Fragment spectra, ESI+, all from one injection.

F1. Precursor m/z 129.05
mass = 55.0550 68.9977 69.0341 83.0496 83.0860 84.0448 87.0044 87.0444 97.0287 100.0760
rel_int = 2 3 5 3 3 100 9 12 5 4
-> Not annotated. RT 252 s.

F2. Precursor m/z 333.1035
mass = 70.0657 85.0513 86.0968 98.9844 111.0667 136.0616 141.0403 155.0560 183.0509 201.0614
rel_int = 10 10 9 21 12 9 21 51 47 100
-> By mass alone: 111.0667 C4H7N4+, 86.0968 C5H12N+, 70.0657 C4H8N+. RT 248 s.

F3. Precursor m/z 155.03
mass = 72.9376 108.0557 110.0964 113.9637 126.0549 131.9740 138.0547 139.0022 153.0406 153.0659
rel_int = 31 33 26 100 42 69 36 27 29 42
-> No confident match or formula. RT 242 s.

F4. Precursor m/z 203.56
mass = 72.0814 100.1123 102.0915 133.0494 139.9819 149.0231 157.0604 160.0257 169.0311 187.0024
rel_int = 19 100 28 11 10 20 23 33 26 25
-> No annotation. RT 248 s.

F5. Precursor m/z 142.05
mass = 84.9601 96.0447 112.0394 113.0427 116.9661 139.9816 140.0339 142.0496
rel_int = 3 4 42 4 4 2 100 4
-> By mass alone: 140.0339 C6H6NO3+, 112.0394 C5H6NO2+. RT 243 s.

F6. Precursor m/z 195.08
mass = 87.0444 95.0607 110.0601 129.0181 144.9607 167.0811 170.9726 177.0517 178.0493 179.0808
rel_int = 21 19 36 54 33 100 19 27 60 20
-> By mass alone: 87.0444 C4H7O2+. RT 240 s.

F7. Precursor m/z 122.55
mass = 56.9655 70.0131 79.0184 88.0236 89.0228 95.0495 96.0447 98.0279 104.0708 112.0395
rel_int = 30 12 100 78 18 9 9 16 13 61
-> Not annotated. RT 239 s.

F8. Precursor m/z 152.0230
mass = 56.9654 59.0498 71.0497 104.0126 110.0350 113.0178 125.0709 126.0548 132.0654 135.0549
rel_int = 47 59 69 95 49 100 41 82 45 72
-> Not annotated. RT 244 s.

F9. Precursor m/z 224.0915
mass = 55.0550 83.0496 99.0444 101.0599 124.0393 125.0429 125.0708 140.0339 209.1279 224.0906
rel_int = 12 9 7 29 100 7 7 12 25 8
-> By mass alone: 140.0339 C6H6NO3+, 101.0599 C5H9O2+, 99.0444 C5H7O2+, 83.0496 C5H7O+, 55.0550 C4H7+. RT 241 s.

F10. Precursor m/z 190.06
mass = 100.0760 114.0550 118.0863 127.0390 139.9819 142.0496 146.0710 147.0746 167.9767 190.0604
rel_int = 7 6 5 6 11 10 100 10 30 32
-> By mass alone: 146.0710 C8H8N3+, 142.0496 C6H8NO3+, 114.0550 C5H8NO2+. RT 246 s.

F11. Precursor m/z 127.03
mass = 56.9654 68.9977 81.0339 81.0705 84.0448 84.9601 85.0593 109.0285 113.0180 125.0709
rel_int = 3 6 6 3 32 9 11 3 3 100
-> Not annotated. RT 243 s.

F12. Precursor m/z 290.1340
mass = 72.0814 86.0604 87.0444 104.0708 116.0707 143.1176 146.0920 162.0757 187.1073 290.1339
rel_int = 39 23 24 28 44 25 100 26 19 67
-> By mass alone: 116.0707 C5H10NO2+, 104.0708 C4H10NO2+, 87.0444 C4H7O2+, 86.0604 C4H8NO+, 72.0814 C4H10N+. RT 242 s.

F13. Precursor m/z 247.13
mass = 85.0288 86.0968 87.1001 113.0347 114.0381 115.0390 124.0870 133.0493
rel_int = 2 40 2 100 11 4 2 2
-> By mass alone: 113.0347 C4H5N2O2+, 86.0968 C5H12N+. Possible markers: 86.0968 (leucine or isoleucine immonium). RT 250 s.

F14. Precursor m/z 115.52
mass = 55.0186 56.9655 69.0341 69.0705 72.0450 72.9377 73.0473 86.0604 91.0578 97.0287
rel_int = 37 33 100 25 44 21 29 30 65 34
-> No annotation. RT 246 s.

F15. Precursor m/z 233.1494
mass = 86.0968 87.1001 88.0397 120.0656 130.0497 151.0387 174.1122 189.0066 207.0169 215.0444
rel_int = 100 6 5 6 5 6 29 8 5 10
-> By mass alone: 130.0497 C5H8NO3+, 120.0656 C4H10NO3+, 88.0397 C3H6NO2+, 86.0968 C5H12N+. Possible markers: 86.0968 (leucine or isoleucine immonium). RT 246 s.

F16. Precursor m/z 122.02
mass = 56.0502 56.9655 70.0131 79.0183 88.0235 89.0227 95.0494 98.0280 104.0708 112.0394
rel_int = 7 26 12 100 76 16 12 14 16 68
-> Unknown. RT 239 s.

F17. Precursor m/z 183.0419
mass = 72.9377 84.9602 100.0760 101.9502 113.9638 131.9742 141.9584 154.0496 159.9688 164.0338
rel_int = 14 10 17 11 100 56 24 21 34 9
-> Unassigned. RT 248 s.

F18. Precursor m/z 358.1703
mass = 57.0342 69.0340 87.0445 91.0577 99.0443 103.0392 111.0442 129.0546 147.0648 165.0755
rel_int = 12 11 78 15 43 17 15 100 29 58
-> By mass alone: 111.0442 C6H7O2+, 103.0392 C4H7O3+, 99.0443 C5H7O2+, 87.0445 C4H7O2+, 69.0340 C4H5O+, 57.0342 C3H5O+. RT 245 s.

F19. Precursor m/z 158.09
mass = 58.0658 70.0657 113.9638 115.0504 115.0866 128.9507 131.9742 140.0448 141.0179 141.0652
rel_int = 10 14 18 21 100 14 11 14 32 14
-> By mass alone: 58.0658 C3H8N+. RT 252 s.

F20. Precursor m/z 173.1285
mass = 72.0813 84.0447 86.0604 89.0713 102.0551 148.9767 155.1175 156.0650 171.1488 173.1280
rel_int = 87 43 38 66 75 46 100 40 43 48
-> By mass alone: 102.0551 C4H8NO2+, 89.0713 C3H9N2O+, 86.0604 C4H8NO+, 84.0447 C4H6NO+, 72.0813 C4H10N+. Possible markers: 84.0447 (glutamate or glutamine fragment). RT 250 s.

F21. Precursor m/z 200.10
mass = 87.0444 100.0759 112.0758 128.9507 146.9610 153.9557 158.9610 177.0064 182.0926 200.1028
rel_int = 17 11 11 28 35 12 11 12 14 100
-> By mass alone: 100.0759 C5H10NO+, 87.0444 C4H7O2+. RT 249 s.

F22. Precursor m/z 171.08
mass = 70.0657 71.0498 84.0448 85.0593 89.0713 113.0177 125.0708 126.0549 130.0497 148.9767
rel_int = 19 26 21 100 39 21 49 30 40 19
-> By mass alone: 71.0498 C4H7O+. RT 243 s.

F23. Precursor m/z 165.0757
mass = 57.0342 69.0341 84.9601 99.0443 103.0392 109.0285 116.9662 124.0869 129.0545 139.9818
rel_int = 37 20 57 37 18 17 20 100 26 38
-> By mass alone: 103.0392 C4H7O3+, 99.0443 C5H7O2+, 57.0342 C3H5O+. RT 245 s.

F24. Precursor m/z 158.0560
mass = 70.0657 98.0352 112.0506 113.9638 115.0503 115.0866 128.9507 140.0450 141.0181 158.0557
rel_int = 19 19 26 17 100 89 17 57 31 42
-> By mass alone: 115.0503 C4H7N2O2+, 112.0506 C4H6N3O+, 98.0352 C3H4N3O+. RT 253 s.

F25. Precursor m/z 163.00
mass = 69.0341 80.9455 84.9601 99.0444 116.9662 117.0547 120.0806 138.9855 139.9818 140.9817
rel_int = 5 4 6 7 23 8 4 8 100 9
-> Likely inorganic or metal-containing ion. Estimated probability 0.80. RT 246 s.

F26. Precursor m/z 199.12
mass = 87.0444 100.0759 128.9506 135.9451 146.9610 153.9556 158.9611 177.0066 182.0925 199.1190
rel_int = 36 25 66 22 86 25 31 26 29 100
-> By mass alone: 100.0759 C5H10NO+. RT 249 s.

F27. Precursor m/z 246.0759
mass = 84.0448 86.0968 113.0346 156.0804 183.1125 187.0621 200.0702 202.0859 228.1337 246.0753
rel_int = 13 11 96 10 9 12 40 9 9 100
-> By mass alone: 113.0346 C4H5N2O2+, 86.0968 C5H12N+, 84.0448 C4H6NO+. RT 243 s.

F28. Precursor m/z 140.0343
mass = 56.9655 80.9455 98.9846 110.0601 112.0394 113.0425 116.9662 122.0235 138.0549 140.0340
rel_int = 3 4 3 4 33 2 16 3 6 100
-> By mass alone: 112.0394 C5H6NO2+. RT 251 s.

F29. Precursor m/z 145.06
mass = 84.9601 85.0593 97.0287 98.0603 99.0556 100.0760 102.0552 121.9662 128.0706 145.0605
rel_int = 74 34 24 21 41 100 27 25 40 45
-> By mass alone: 102.0552 C4H8NO2+, 99.0556 C4H7N2O+, 98.0603 C5H8NO+, 97.0287 C5H5O2+. RT 251 s.

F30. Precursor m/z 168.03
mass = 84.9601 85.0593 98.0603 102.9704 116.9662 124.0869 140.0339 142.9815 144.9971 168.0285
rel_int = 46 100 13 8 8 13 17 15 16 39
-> By mass alone: 140.0339 C6H6NO3+. RT 240 s.

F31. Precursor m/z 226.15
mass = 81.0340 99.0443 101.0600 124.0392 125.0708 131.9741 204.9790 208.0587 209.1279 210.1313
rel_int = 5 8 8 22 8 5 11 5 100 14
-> No confident match or formula. RT 243 s.

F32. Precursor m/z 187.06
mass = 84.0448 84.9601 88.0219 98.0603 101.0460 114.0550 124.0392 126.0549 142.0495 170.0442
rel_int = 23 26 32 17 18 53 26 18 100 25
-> By mass alone: 142.0495 C6H8NO3+, 114.0550 C5H8NO2+, 84.0448 C4H6NO+. Possible markers: 84.0448 (glutamate or glutamine fragment). RT 250 s.

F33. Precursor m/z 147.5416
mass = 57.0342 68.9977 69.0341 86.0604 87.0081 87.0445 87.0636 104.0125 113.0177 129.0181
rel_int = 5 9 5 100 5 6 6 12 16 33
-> Not annotated. RT 243 s.

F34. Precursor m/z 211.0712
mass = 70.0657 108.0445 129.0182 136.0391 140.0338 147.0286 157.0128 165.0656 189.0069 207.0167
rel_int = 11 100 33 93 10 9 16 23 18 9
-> By mass alone: 108.0445 C6H6NO+, 70.0657 C4H8N+. RT 244 s.

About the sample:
Source: Nostoc punctiforme
Mass spectrometer: Q Exactive
Preparation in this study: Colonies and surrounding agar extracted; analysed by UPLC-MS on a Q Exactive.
Sample metadata: genotype: wild type; strain: ATCC 29133 (PCC 73102); medium: BG110 agar (no nitrogen); extract: colony and surrounding agar
Data set: Nostoc punctiforme ATCC 29133
Repository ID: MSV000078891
